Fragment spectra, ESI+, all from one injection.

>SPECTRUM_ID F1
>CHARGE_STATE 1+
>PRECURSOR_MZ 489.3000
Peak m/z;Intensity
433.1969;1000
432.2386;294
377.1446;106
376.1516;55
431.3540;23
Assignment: Best ion formula, uncertain: C29H44O4P+. The selected precursor is its M+2 isotope peak. tR 10.6 min.

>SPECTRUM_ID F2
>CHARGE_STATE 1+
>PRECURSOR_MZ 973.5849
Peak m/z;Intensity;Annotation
487.2726;1000;C25H45O5P2+
375.1681;495;C14H33O7P2+
431.2610;482;
319.1031;92;
487.9513;73;
956.6869;26;
Assignment: Likely formula C29H43O4P ([2M+H]+, ion C58H87O8P2+). Another ion of the same compound would help confirm this. Estimated probability 0.70. tR 10.7 min.

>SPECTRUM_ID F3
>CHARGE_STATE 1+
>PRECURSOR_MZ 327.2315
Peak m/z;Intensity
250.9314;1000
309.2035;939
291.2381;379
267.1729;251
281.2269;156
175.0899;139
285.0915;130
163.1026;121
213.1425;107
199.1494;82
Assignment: Best ion formula, uncertain: C22H31O2+. Some main peaks are unassigned, so the spectrum may be mixed. tR 10.9 min.

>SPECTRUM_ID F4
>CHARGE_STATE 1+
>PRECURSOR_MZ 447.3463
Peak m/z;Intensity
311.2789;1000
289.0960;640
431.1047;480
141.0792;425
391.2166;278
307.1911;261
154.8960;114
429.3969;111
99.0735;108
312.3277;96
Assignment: Best ion formula, uncertain: C28H47O4+. Some main peaks are unassigned, so the spectrum may be mixed. tR 11.2 min.

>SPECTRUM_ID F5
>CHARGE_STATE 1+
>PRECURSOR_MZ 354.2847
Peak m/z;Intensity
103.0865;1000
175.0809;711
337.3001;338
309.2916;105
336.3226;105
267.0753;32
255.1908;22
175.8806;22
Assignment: Best ion formula, uncertain: C17H40NO6+. This spectrum alone may not be enough to confirm it. Some main peaks are unassigned, so the spectrum may be mixed. tR 11.2 min.

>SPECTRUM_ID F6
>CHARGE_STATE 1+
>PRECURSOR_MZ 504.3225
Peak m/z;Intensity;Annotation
375.1721;1000;C21H28O4P+ (loss of C8H19N)
431.2345;646;C25H36O4P+ (loss of C4H11N)
487.2968;174;C29H44O4P+ (loss of NH3)
319.1093;72;C17H20O4P+ (loss of C12H27N)
Assignment: Best ion formula, uncertain: C29H47NO4P+. Estimated probability 0.59. tR 11.2 min.
Structure candidates for C29H43O4P [M+NH4]+, most likely first: 0.39 CC(C)(C)c1cc2c(c(C(C)(C)C)c1)OP(=O)(O)Oc1c(cc(C(C)(C)C)cc1C(C)(C)C)C2 | 0.61 not listed

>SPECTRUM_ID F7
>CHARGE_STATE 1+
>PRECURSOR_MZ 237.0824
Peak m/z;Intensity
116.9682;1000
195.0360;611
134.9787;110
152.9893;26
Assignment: Likely calcium adduct ion: CaC8H21O3S+. Estimated probability 0.93. tR 11.3 min.

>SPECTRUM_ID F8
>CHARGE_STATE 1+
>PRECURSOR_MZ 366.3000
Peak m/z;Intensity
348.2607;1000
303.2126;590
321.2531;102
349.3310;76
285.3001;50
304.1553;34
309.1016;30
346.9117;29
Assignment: Best ion formula, uncertain: C22H40NO3+. Some main peaks are unassigned, so the spectrum may be mixed. tR 11.6 min.

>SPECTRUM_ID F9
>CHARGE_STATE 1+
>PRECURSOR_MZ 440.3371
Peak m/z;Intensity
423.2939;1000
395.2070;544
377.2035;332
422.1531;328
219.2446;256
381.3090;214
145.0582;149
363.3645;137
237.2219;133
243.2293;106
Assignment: Best ion formula, uncertain: C25H46NO5+. A better scan would help confirm this. tR 11.8 min.

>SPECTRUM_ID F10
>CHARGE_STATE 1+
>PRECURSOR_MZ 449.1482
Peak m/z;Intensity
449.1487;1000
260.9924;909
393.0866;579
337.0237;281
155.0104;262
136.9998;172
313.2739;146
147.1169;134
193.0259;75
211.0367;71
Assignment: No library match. Candidate ion formulas, none certain: C19H31O8P2+, score 0.33; C24H27NaO5P+, score 0.09. Mass differences fit C4H8 to 393.0866. By mass alone: 147.1169 C11H15+. tR 11.9 min.

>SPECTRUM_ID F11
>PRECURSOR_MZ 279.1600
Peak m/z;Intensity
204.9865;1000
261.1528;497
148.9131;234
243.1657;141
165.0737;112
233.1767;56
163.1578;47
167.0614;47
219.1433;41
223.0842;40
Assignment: Best ion formula, uncertain: C16H23O4+. A better scan would help confirm this. Some main peaks are unassigned, so the spectrum may be mixed. tR 12.1 min.

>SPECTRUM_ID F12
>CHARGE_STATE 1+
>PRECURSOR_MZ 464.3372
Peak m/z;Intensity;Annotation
464.3362;1000;C27H46NO5+ precursor
144.1017;206;C7H14NO2+
408.1693;159;
93.0699;156;C7H9+
119.0854;148;C9H11+
95.0856;140;C7H11+
105.0698;139;C8H9+
131.0854;123;C10H11+
133.1010;120;C10H13+
145.0493;120;C6H9O4+
Assignment: Tentatively the lipid CAR 20:4;O (C27H45NO5, [M+H]+). Estimated probability 0.58. tR 12.1 min.

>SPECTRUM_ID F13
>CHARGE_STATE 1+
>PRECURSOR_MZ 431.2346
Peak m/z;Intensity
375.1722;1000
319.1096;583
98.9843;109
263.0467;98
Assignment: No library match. Candidate ion formulas, none certain: C25H36O4P+, score 0.12. Mass differences fit C4H8 to 375.1722. tR 12.4 min.

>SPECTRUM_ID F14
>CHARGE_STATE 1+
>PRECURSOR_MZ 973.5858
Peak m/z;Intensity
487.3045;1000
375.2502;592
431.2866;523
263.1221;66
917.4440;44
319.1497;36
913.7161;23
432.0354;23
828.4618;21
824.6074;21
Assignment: Best ion formula, uncertain: C58H87O8P2+. Another ion of the same compound would help confirm this. tR 12.5 min.

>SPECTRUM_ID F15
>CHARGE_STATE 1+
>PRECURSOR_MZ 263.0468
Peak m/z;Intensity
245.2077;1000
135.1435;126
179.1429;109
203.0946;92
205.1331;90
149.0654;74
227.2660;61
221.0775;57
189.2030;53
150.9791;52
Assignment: Best ion formula, uncertain: C13H12O4P+. A better scan would help confirm this. Some main peaks are unassigned, so the spectrum may be mixed. tR 12.5 min.

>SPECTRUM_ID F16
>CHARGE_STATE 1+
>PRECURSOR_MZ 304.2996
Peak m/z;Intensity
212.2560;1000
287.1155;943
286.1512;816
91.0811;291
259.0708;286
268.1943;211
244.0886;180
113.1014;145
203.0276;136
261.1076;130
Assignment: Composition C21H38N+; not identified further. A better scan would help confirm this. tR 12.7 min.

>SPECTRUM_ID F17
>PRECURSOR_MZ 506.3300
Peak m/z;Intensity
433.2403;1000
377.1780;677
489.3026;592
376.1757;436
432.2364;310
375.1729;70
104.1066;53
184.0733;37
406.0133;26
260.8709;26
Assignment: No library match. No formula scored well. Mass differences fit NH3 to 489.3026. By mass alone: 104.1066 C5H14NO+. tR 12.8 min.

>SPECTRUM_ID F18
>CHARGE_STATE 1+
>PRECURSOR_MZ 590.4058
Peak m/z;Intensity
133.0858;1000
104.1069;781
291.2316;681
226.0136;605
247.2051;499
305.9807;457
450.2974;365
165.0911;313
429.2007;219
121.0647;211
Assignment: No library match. No formula scored well. By mass alone: 104.1069 C5H14NO+. Possible markers: 104.1069 (choline). tR 12.9 min.

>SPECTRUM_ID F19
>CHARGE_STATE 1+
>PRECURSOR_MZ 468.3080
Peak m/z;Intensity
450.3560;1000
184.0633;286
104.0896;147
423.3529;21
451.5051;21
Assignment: Composition C22H47NO7P+; not identified further. A better scan would help confirm this. Some main peaks are unassigned, so the spectrum may be mixed. tR 12.9 min.

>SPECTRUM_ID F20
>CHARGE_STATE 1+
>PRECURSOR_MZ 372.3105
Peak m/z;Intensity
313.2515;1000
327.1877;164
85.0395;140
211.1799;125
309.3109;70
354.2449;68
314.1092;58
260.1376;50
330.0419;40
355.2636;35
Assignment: Best ion formula, uncertain: C21H42NO4+. A better scan would help confirm this. Some main peaks are unassigned, so the spectrum may be mixed. tR 13.0 min.

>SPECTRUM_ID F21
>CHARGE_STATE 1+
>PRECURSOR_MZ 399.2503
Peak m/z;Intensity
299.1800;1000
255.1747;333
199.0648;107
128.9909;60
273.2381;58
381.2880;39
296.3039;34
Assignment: Composition C18H40O7P+; not identified further. A better scan would help confirm this. tR 13.0 min.

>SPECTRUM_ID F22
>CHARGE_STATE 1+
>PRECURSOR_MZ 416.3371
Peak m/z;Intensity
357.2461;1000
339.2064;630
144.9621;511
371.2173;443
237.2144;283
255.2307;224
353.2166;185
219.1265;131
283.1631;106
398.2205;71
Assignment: Best ion formula, uncertain: C23H46NO5+. A better scan would help confirm this. tR 13.1 min.

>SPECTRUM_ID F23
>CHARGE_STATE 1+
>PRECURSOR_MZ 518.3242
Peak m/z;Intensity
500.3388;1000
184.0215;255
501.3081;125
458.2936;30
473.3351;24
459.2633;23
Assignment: Composition C26H49NO7P+; not identified further. A better scan would help confirm this. Some main peaks are unassigned, so the spectrum may be mixed. tR 13.1 min.

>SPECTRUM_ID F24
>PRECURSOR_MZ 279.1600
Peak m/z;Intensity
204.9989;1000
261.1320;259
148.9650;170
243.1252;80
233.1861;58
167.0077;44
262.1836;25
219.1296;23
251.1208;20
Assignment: Best ion formula, uncertain: C16H23O4+. A better scan would help confirm this. Some main peaks are unassigned, so the spectrum may be mixed. tR 13.3 min.

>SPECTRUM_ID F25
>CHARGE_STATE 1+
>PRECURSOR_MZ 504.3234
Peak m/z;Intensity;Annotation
375.1721;1000;C21H28O4P+ (loss of C8H19N)
431.2344;587;C25H36O4P+ (loss of C4H11N)
487.2969;158;C29H44O4P+ (loss of NH3)
319.1091;54;C17H20O4P+ (loss of C12H27N)
Assignment: Best ion formula, uncertain: C29H47NO4P+. Estimated probability 0.59. tR 13.5 min.
Structure candidates for C29H43O4P [M+NH4]+, most likely first: 0.29 CC(C)(C)c1cc2c(c(C(C)(C)C)c1)OP(=O)(O)Oc1c(cc(C(C)(C)C)cc1C(C)(C)C)C2 | 0.71 not listed

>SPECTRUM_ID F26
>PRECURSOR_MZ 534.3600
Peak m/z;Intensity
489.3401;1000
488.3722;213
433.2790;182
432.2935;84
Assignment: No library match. Candidate ion formulas, none certain: C31H52NO4S+, score 0.69; C27H52NO9+, score 0.13. The first would be C31H51NO4S as [M+H]+. Assuming C31H52NO4S+: fragment formulas: 489.3401 C30H49O3S+, 488.3722 C30H50NO4+, 433.2790 C26H41O3S+, 432.2935 C26H42NO2S+. Mass differences fit CH3NO to 489.3401. tR 13.6 min.

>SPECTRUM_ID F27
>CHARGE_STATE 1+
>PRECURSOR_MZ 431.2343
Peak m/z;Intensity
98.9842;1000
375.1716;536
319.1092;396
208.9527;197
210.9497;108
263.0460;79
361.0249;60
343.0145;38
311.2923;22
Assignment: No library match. Candidate ion formulas, none certain: C25H36O4P+, score 0.38. Mass differences fit C4H8 to 375.1716. tR 13.6 min.

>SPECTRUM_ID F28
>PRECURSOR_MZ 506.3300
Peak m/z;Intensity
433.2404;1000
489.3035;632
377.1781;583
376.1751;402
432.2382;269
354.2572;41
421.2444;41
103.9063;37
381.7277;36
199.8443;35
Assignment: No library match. Candidate ion formulas, none certain: C29H48NO4S+, score 0.25. Mass differences fit NH3 to 489.3035. tR 13.9 min.

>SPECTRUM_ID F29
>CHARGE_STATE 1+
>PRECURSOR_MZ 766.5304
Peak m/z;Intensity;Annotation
133.0860;1000;C6H13O3+
291.2320;692;C19H31O2+
247.2056;615;C17H27O+
121.0649;182;C8H9O+
177.1121;174;C8H17O4+
147.0805;166;C10H11O+
165.0911;159;C10H13O2+
131.0705;107;C6H11O3+
273.2213;82;C19H29O+
149.0963;79;C10H13O+
Assignment: Tentatively CCCCCCCCCc1ccc(OCCOCCOCCOCCOCCOCCOCCOCCOCCOCCOCCOCCO)cc1 or a related isomer (C39H72O13, [M+NH4]+). Likely class: Phenol ethers. Estimated probability 0.53. tR 14.1 min.
Structure candidates for C39H72O13 [M+NH4]+, most likely first: 0.20 CCCCCCCCCc1ccc(OCCOCCOCCOCCOCCOCCOCCOCCOCCOCCOCCOCCO)cc1 | 0.04 CCC(C)CCC(CC)c1ccc(OCCOCCOCCOCCOCCOCCOCCOCCOCCOCCOCCOCCO)cc1 | 0.03 CCCCCCC(C)(C)c1ccc(OCCOCCOCCOCCOCCOCCOCCOCCOCCOCCOCCOCCO)cc1 | 0.73 not listed

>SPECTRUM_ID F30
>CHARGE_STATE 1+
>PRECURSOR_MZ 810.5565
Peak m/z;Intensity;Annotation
133.0859;1000;C6H13O3+
291.2319;690;C19H31O2+
247.2055;637;C17H27O+
147.0803;175;C10H11O+
177.1120;160;C8H17O4+
121.0649;154;C8H9O+
165.0910;152;C10H13O2+
131.0703;131;C6H11O3+
149.0961;116;C10H13O+
207.9979;78;
Assignment: Tentatively CCCCCCCCCc1ccc(OCCOCCOCCOCCOCCOCCOCCOCCOCCOCCOCCOCCOCCO)cc1 or a related isomer (C41H76O14, [M+NH4]+). Likely class: Phenol ethers. Estimated probability 0.53. tR 14.1 min.
Structure candidates for C41H76O14 [M+NH4]+, most likely first: 0.22 CCCCCCCCCc1ccc(OCCOCCOCCOCCOCCOCCOCCOCCOCCOCCOCCOCCOCCO)cc1 | 0.06 CCC(C)CCC(CC)c1ccc(OCCOCCOCCOCCOCCOCCOCCOCCOCCOCCOCCOCCOCCO)cc1 | 0.05 CCCCCCC(C)(C)c1ccc(OCCOCCOCCOCCOCCOCCOCCOCCOCCOCCOCCOCCOCCO)cc1 | 0.04 CCCCCC(C)(CC)c1ccc(OCCOCCOCCOCCOCCOCCOCCOCCOCCOCCOCCOCCOCCO)cc1 | 0.63 not listed

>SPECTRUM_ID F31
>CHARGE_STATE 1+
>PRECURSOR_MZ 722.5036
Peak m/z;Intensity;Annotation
133.0859;1000;C6H13O3+
291.2319;744;C19H31O2+
247.2055;560;C17H27O+
165.0910;187;C10H13O2+
177.1120;180;C8H17O4+
121.0649;174;C8H9O+
147.0804;143;C10H11O+
131.0704;77;C6H11O3+
273.2214;76;C19H29O+
149.0961;74;C10H13O+
Assignment: Tentatively CCCCCCCCCc1ccc(OCCOCCOCCOCCOCCOCCOCCOCCOCCOCCOCCO)cc1 or a related isomer (C37H68O12, [M+NH4]+). Likely class: Phenol ethers. Estimated probability 0.53. tR 14.2 min.
Structure candidates for C37H68O12 [M+NH4]+, most likely first: 0.22 CCCCCCCCCc1ccc(OCCOCCOCCOCCOCCOCCOCCOCCOCCOCCOCCO)cc1 | 0.05 CCCCCCC(C)(C)c1ccc(OCCOCCOCCOCCOCCOCCOCCOCCOCCOCCOCCO)cc1 | 0.05 CCC(C)CCC(CC)c1ccc(OCCOCCOCCOCCOCCOCCOCCOCCOCCOCCOCCO)cc1 | 0.04 CCCCCC(C)(CC)c1ccc(OCCOCCOCCOCCOCCOCCOCCOCCOCCOCCOCCO)cc1 | 0.64 not listed

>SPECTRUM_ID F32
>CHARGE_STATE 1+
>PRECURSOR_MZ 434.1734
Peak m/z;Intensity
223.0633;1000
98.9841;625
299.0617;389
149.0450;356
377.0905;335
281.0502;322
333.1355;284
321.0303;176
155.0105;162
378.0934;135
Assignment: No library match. No formula scored well. tR 14.3 min.

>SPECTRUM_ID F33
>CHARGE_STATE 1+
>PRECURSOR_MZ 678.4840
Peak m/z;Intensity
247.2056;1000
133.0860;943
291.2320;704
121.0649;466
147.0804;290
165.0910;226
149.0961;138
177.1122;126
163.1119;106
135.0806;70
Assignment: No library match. Candidate ion formulas, none certain: C39H69NO6P+, score 0.64. Assuming C39H69NO6P+: main product ions: 291.2320 C19H31O2+, 247.2056 C17H27O+, 165.0910 C10H13O2+, 163.1119 C11H15O+, 149.0961 C10H13O+, 147.0804 C10H11O+, 135.0806 C9H11O+, 121.0649 C8H9O+. tR 14.4 min.

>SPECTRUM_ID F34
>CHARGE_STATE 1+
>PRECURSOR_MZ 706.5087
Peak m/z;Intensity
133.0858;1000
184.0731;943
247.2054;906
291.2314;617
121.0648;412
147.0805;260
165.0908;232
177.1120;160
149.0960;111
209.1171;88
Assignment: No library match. No formula scored well. By mass alone: 121.0648 C8H9O+. tR 14.5 min.

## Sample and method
Source: Mus musculus
Instrument: LTQ Orbitrap Velos
Method: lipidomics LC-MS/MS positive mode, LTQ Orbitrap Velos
Material: lung
Time: 2 days
Project: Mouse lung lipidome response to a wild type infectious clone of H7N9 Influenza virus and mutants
Keywords: omics, lipidomics, H7N9
